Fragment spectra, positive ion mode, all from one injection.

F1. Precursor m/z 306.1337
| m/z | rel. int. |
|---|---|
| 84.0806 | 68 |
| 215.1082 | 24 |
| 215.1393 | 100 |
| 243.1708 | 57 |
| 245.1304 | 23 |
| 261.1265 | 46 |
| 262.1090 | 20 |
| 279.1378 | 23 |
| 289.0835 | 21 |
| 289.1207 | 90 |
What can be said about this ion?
Low-mass fragments fit 84.0806 C5H10N+. RT 113 s.

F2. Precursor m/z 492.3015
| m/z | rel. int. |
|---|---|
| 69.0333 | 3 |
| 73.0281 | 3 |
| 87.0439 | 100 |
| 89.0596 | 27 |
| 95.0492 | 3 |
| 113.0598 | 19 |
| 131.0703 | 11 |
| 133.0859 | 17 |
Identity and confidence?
Tentatively OCCOCCOCCOCCOCCOOCCOCCOCCOCCOCCO or a related isomer (C20H42O12, [M+NH4]+). Likely class: Organooxygen compounds. Confidence 0.52. RT 340 s.
Peaks:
133.0859 C6H13O3+
131.0703 C6H11O3+
113.0598 C6H9O2+
89.0596 C4H9O2+
87.0439 C4H7O2+
Candidates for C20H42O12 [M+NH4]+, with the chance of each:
OCCOCCOCCOCCOCCOOCCOCCOCCOCCOCCO: 0.20
other: 0.80

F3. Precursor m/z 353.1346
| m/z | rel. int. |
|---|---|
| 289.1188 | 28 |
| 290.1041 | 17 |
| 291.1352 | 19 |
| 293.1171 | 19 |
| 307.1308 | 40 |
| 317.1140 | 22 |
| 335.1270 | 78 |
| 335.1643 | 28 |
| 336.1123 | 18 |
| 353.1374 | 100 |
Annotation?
Precursor loses 2 H2O to 317.1140, CH2O2 + H2O to 289.1188. RT 134 s.

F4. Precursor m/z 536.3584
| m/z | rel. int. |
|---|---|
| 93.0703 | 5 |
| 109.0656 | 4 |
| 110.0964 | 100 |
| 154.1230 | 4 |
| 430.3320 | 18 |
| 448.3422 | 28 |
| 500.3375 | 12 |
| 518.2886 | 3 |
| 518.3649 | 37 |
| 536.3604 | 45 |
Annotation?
Likely formula C30H49NO7 ([M+H]+, ion C30H50NO7+). Confidence 0.70. RT 633 s.
Peaks:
536.3604 precursor
500.3375 C30H46NO5+ loss of 2 H2O
448.3422 C27H46NO4+ loss of C3H4O3
430.3320 C27H44NO3+ loss of C3H6O4
110.0964 C7H12N+
109.0656 C7H9O+
93.0703 C7H9+

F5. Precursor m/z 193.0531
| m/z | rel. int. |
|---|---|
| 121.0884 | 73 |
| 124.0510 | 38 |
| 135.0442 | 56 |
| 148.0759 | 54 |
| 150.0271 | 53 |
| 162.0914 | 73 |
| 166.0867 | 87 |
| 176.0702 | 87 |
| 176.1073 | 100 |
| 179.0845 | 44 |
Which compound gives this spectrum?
The ion is C7H13O4S+. This scan alone may not settle the call. Some main peaks are unassigned, so the spectrum may be mixed. RT 75 s.

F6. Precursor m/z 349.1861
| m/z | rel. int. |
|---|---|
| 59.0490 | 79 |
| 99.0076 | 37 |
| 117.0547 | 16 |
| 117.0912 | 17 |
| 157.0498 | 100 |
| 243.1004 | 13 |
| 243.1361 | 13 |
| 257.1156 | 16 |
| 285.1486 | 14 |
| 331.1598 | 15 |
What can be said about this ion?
Low-mass fragments fit 157.0498 C7H9O4+, 117.0912 C6H13O2+, 117.0547 C5H9O3+, 99.0076 C4H3O3+, 59.0490 C3H7O+. RT 490 s.

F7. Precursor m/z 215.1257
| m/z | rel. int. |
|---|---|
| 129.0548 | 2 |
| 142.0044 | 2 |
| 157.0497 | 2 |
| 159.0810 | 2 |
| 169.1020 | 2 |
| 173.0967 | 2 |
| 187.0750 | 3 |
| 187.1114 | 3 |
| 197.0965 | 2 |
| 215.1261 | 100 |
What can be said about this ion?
No confident match or formula. RT 254 s.

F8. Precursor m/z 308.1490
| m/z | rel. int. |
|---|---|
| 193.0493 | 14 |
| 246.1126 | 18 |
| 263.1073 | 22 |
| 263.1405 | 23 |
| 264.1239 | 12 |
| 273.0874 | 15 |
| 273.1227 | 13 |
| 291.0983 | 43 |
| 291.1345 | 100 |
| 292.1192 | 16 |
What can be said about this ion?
Unknown. RT 115 s.

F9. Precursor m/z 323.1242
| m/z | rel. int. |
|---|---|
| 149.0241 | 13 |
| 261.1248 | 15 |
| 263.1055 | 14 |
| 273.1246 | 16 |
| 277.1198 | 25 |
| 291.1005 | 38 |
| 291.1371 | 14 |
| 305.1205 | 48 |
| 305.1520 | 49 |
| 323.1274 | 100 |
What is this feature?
Unknown. RT 196 s.

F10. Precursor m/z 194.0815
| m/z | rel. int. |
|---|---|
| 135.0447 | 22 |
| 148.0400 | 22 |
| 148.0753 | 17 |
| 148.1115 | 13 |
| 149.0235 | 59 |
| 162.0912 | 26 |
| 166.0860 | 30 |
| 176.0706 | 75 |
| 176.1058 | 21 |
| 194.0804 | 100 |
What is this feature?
Likely formula C10H11NO3 ([M+H]+, ion C10H12NO3+). Confidence 0.81. RT 128 s.
Peaks:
194.0804 precursor
176.0706 C10H10NO2+ loss of H2O
166.0860 C9H12NO2+ loss of CO
149.0235 C8H5O3+ loss of C2H7N
148.0753 C9H10NO+ loss of CH2O2
148.0400 C8H6NO2+ loss of C2H6O
135.0447 C8H7O2+ loss of C2H5NO

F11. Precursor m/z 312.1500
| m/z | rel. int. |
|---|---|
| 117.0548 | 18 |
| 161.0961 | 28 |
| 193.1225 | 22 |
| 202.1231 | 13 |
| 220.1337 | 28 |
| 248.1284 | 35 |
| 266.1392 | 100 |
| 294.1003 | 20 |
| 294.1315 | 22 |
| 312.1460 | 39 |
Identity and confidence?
Unassigned. RT 254 s.

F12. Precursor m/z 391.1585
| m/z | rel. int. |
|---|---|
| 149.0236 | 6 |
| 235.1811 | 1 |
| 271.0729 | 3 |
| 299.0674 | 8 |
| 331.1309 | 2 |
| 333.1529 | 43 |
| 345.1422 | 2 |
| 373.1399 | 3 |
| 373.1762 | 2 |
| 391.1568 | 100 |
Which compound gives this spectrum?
Ion formula probably C15H28NaO10+. This scan alone may not settle the call. Confidence 0.65. RT 359 s.
Peaks:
391.1568 precursor
333.1529 C13H26NaO8+ loss of C2H2O2
149.0236 C8H5O3+
Candidates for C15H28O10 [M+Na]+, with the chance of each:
COC(=O)COCCOCCOCCOCCOCCOCC(=O)O: 0.27
other: 0.73

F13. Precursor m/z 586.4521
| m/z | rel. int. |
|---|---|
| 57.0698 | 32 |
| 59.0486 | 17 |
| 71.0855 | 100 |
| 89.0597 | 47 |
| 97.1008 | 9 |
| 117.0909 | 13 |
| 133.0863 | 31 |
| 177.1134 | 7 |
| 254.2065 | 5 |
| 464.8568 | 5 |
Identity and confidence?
Tentatively CCCCCCCCCCCOCCOCCOCCOCCOCCOCCOCCOCCOCCO or a related isomer (C29H60O10, [M+NH4]+). Likely class: Organooxygen compounds. Confidence 0.51. RT 1137 s.
Peaks:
133.0863 C6H13O3+
117.0909 C6H13O2+
97.1008 C7H13+
89.0597 C4H9O2+
71.0855 C5H11+
59.0486 C3H7O+
57.0698 C4H9+

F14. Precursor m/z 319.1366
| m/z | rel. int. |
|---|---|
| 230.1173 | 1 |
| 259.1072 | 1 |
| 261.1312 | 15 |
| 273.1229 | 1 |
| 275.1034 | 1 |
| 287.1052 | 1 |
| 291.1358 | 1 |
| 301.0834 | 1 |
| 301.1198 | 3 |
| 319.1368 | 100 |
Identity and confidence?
Likely calcium adduct ion: CaC12H27N2O3S+. Confidence 0.67. RT 231 s.

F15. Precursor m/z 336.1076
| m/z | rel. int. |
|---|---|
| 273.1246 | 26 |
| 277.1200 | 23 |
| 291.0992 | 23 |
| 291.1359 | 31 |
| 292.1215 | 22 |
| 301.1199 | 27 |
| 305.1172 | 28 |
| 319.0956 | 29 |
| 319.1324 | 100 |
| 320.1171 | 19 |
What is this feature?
Unknown. RT 95 s.

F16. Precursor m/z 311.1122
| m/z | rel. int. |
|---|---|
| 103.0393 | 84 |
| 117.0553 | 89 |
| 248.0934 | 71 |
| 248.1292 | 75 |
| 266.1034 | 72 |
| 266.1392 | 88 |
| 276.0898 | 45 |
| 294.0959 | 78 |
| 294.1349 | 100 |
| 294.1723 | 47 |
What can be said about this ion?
Low-mass fragments fit 103.0393 C4H7O3+. RT 182 s.

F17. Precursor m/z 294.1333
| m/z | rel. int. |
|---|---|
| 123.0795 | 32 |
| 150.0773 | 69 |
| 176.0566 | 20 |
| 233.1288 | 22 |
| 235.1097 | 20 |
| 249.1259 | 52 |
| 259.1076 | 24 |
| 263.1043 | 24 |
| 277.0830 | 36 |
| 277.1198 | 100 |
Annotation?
Low-mass fragments fit 150.0773 C6H8N5+. RT 74 s.

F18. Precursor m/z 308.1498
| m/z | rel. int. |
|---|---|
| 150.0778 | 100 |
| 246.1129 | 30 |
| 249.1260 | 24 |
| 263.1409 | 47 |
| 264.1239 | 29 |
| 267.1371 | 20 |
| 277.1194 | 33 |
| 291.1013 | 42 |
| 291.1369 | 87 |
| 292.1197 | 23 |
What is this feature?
Likely calcium adduct ion: CaC10H26N3O5+. Confidence 0.56. RT 245 s.

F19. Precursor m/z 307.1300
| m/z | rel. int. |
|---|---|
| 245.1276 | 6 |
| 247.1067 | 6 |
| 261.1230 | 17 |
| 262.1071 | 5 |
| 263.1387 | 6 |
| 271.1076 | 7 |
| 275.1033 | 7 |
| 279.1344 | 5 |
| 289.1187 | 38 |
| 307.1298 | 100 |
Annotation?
Ion formula probably C15H19N2O5+. This scan alone may not settle the call. Confidence 0.78. RT 138 s.
Peaks:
307.1298 precursor
289.1187 C15H17N2O4+ loss of H2O
279.1344 C14H19N2O4+ loss of CO
275.1033 C14H15N2O4+ loss of CH4O
271.1076 C15H15N2O3+ loss of 2 H2O
263.1387 C14H19N2O3+ loss of CO2
262.1071 C14H16NO4+ loss of CH3NO
261.1230 C14H17N2O3+ loss of CH2O2

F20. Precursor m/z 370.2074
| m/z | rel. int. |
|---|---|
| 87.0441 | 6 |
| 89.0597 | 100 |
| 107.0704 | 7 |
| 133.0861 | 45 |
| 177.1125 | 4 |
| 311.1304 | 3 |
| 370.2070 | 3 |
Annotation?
Ion formula probably C15H32NO9+. Confidence 0.85. RT 300 s.
Peaks:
370.2070 precursor
177.1125 C8H17O4+ loss of C7H15NO5
133.0861 C6H13O3+
107.0704 C4H11O3+
89.0597 C4H9O2+
87.0441 C4H7O2+

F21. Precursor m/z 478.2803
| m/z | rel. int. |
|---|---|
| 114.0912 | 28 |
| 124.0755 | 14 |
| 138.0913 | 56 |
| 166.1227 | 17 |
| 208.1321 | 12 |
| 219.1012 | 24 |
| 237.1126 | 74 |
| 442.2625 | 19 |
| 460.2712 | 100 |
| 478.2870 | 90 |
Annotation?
Low-mass fragments fit 166.1227 C10H16NO+, 138.0913 C8H12NO+, 124.0755 C7H10NO+, 114.0912 C6H12NO+. RT 342 s.

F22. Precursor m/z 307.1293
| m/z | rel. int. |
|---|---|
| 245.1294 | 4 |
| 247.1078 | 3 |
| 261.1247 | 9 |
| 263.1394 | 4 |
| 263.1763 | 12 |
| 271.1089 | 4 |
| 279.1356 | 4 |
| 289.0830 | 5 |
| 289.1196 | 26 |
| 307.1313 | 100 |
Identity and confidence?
Precursor loses H2O to 289.1196, 2 H2O to 271.1089, CO2 to 263.1394, CH2O2 to 261.1247. RT 73 s.

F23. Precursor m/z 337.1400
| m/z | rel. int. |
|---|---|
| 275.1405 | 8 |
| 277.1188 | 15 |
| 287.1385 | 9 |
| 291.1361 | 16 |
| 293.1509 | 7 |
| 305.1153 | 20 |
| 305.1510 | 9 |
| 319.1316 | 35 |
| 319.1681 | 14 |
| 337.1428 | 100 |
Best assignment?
Precursor loses CO2 to 293.1509, C2H4O2 to 277.1188. RT 220 s.

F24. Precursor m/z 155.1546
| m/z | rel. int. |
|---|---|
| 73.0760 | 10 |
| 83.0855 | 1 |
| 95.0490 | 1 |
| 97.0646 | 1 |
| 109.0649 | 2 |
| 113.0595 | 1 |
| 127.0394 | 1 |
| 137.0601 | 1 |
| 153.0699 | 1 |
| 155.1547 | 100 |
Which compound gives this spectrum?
Likely formula C9H18N2 ([M+H]+, ion C9H19N2+). Confidence 0.75. RT 122 s.
Peaks:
155.1547 precursor
83.0855 C6H11+ loss of C3H8N2
73.0760 C3H9N2+ loss of C6H10
Candidates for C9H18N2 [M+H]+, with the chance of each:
N'-cyclohexyl-N,N-dimethylmethanimidamide, CN(C)C=NC1CCCCC1: 0.07
N'-cyclohexylpropanimidamide, CCC(N)=NC1CCCCC1: 0.03
other: 0.90

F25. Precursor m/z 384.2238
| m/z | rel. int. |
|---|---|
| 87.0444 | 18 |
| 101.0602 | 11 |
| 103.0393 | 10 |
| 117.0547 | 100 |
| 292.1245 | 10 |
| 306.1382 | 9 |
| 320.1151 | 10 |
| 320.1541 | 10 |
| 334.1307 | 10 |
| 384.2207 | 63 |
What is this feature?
Ion formula probably C16H34NO9+. This ion alone may not settle the call. Confidence 0.69. RT 368 s.
Peaks:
384.2207 precursor
117.0547 C5H9O3+
103.0393 C4H7O3+
101.0602 C5H9O2+
87.0444 C4H7O2+

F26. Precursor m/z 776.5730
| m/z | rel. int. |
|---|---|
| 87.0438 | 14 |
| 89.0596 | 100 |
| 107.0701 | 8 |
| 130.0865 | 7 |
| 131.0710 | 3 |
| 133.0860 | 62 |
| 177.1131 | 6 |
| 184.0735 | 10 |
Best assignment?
Ion formula probably C38H82NO14+. Likely class: Organooxygen compounds. Confidence 0.50. RT 1140 s.
Peaks:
184.0735 C9H12O4+•
177.1131 C8H17O4+
133.0860 C6H13O3+
107.0701 C4H11O3+
89.0596 C4H9O2+
87.0438 C4H7O2+
Candidates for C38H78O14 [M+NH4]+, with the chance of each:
CCCCCCCCCCCCOCCOCCOCCOCCOCCOCCOCCOCCOCCOCCOCCOCCOCCO: 0.42
other: 0.58

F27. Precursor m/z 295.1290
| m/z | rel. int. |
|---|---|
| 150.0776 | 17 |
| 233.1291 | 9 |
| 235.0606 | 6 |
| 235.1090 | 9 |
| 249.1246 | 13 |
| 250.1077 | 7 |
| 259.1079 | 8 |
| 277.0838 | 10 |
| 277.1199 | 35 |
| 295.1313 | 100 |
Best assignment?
Precursor loses 2 H2O to 259.1079, CH3NO to 250.1077. Low-mass fragments fit 150.0776 C6H8N5+. RT 98 s.

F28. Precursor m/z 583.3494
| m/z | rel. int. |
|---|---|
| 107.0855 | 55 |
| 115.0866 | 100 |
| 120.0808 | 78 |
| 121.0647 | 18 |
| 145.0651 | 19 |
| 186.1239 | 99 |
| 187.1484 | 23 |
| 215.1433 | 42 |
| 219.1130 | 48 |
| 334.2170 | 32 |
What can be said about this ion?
Low-mass fragments fit 121.0647 C8H9O+, 120.0808 C8H10N+, 115.0866 C5H11N2O+, 107.0855 C8H11+. Candidate ion formulas, none certain: C32H47N4O6+ (100% of fragment height). RT 694 s.

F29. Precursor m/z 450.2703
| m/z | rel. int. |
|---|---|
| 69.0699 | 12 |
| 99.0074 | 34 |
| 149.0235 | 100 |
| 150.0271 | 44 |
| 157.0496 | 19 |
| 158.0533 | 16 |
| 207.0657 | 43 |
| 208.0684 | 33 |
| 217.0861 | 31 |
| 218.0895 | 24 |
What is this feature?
Likely formula C21H36O9 ([M+NH4]+, ion C21H40NO9+). This scan alone may not settle the call. Confidence 0.93. RT 911 s.
Peaks:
217.0861 C13H13O3+
207.0657 C11H11O4+
157.0496 C7H9O4+
149.0235 C8H5O3+
99.0074 C4H3O3+
69.0699 C5H9+

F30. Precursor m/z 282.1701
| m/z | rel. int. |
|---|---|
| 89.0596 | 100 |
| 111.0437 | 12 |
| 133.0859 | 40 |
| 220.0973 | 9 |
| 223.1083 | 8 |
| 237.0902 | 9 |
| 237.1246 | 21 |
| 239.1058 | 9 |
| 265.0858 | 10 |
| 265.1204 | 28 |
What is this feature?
Ion formula probably C15H24NO4+. This scan alone may not settle the call. Confidence 0.69. RT 75 s.
Peaks:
220.0973 C12H14NO3+ loss of C3H10O
111.0437 C6H7O2+ loss of C9H17NO2

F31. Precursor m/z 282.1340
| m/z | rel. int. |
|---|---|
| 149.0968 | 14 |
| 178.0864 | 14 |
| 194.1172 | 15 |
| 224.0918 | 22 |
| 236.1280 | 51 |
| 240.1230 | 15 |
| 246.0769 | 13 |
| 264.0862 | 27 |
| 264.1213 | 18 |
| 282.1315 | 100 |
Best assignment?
Likely formula C14H19NO5 ([M+H]+, ion C14H20NO5+). Confidence 0.90. RT 104 s.
Peaks:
282.1315 precursor
240.1230 C12H18NO4+ loss of C2H2O
236.1280 C13H18NO3+ loss of CH2O2
224.0918 C11H14NO4+ loss of C3H6O
194.1172 C11H16NO2+ loss of C3H4O3
178.0864 C10H12NO2+ loss of C4H8O3
149.0968 C10H13O+ loss of C4H7NO4

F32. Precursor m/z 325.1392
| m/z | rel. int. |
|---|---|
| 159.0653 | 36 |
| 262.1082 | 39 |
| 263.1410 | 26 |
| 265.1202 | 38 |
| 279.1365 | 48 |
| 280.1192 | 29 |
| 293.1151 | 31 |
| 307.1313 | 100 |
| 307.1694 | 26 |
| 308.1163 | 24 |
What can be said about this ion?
Ion formula probably C15H21N2O6+. RT 191 s.

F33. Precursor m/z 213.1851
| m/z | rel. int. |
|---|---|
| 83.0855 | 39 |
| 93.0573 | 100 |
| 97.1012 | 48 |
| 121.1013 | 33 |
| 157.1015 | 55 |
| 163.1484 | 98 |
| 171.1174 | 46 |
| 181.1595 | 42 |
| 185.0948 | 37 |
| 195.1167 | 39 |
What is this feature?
The ion is C13H25O2+. RT 1026 s.

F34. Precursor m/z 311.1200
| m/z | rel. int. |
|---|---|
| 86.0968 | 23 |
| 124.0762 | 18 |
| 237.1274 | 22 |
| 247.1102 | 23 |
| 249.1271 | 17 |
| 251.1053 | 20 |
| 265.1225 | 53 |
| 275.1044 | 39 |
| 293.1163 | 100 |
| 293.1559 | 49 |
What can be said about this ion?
Low-mass fragments fit 124.0762 C7H10NO+, 86.0968 C5H12N+. RT 80 s.

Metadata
Source given for the study: environmental samples
Instrument: Q Exactive
Preparation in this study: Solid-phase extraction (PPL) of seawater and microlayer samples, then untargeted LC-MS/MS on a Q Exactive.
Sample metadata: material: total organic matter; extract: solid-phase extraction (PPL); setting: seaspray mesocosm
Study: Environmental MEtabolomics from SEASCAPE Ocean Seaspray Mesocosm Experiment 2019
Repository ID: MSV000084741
